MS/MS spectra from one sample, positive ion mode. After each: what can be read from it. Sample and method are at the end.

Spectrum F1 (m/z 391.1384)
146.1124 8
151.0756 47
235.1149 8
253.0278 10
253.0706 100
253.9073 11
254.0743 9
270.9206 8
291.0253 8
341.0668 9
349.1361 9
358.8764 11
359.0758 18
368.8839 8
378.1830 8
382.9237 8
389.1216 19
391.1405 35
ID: Ion C20H23O8+, likely [M+H]+ of C20H22O8; structure open. This scan alone may not settle the call. Retention 5.1 min.
Assigned peaks: m/z 151.0756 C9H11O2+; m/z 253.0706 C12H13O6+; m/z 391.1405 C20H23O8+ (precursor)

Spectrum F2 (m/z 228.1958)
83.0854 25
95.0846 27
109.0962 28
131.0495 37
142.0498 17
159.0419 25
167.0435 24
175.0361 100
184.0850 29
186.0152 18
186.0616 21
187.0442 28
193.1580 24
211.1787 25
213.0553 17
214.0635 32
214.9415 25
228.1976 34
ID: Tentative composition C13H26NO2+. Much of the strong signal is not assigned to this ion. Retention 4.8 min.

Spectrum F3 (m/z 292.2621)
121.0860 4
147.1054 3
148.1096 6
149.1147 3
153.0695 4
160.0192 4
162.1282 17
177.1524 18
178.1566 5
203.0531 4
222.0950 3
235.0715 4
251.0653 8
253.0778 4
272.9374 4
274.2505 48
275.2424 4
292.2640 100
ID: Tentative composition C19H34NO+. Retention 4.8 min.
Assigned peaks: m/z 148.1096 C10H14N+; m/z 162.1282 C11H16N+; m/z 274.2505 C19H32N+ (loss of H2O); m/z 292.2640 C19H34NO+ (precursor)

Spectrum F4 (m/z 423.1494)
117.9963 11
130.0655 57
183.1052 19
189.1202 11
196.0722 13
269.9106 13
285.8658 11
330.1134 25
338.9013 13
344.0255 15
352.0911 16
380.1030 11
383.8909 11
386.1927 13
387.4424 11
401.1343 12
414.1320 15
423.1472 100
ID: No confident match or formula. Retention 5.0 min.

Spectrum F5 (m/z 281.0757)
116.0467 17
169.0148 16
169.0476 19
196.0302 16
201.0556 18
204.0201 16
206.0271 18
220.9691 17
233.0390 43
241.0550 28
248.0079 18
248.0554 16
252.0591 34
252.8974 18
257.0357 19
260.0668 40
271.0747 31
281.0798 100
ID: No confident match or formula. Retention 5.2 min.

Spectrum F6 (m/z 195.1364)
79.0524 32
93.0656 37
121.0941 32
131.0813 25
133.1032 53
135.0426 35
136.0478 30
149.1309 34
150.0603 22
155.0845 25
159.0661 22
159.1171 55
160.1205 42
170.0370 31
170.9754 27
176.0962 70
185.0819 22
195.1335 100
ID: Losses from the precursor: CH2O2 to 149.1309. Retention 4.5 min.

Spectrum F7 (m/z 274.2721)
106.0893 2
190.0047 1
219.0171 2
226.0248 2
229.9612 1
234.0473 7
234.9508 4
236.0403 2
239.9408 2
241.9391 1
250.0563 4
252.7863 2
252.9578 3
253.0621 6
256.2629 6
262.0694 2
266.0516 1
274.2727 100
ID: Tentative composition C16H36NO2+. This scan alone may not settle the call. Retention 5.3 min.

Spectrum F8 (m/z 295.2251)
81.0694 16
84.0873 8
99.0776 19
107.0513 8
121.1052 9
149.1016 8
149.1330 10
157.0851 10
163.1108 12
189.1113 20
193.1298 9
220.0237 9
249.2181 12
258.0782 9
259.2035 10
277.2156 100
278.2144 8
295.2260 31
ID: Tentative composition C18H31O3+. Retention 4.5 min.
Assigned peaks: m/z 81.0694 C6H9+; m/z 149.1330 C11H17+; m/z 157.0851 C8H13O3+; m/z 163.1108 C11H15O+; m/z 249.2181 C17H29O+ (loss of CH2O2); m/z 259.2035 C18H27O+ (loss of 2 H2O); m/z 277.2156 C18H29O2+ (loss of H2O); m/z 295.2260 C18H31O3+ (precursor)

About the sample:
Organism or sample type: Citrus sinensis
MS platform: maXis 4G
Preparation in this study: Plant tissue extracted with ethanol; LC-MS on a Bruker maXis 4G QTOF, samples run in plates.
Material: Roots
Strain: Valencia
Hlb disease rating: 3
Genotype: rootstock: Swingle
Dataset: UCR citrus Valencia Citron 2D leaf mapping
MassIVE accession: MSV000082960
